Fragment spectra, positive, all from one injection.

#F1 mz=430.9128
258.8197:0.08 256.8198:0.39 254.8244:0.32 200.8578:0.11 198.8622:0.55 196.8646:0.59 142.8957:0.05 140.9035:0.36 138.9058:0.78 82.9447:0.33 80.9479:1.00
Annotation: Reads as inorganic or metal-containing ion. Confidence 0.80. It comes off at 15 s.

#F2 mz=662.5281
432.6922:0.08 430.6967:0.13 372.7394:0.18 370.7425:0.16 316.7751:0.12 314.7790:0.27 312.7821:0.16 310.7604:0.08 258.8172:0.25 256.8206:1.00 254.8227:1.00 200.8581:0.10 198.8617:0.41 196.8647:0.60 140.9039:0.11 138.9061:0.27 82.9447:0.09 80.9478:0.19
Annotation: Reads as inorganic or metal-containing ion. Confidence 0.80. It comes off at 16 s.

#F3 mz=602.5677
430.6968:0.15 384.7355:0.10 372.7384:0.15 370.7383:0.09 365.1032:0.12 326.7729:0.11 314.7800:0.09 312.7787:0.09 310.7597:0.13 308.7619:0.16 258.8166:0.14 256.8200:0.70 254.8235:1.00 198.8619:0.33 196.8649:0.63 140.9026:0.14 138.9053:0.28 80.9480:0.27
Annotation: Reads as inorganic or metal-containing ion. Confidence 0.65. It comes off at 19 s.

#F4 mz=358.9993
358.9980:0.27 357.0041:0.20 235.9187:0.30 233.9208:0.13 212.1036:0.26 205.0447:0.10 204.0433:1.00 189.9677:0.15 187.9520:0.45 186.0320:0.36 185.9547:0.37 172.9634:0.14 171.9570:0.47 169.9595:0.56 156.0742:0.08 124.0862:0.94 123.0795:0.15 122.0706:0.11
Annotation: Fragments with one fitting formula: 124.0862 C6H10N3+, 122.0706 C6H8N3+. It comes off at 261 s.

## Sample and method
Source given for the study: food metagenome
Acquired on: maXis
Preparation in this study: Standard ethanol extraction; C18 reversed-phase UHPLC on a Bruker maXis Impact, positive-mode LC-MS/MS.
Extract: ethanol
Method: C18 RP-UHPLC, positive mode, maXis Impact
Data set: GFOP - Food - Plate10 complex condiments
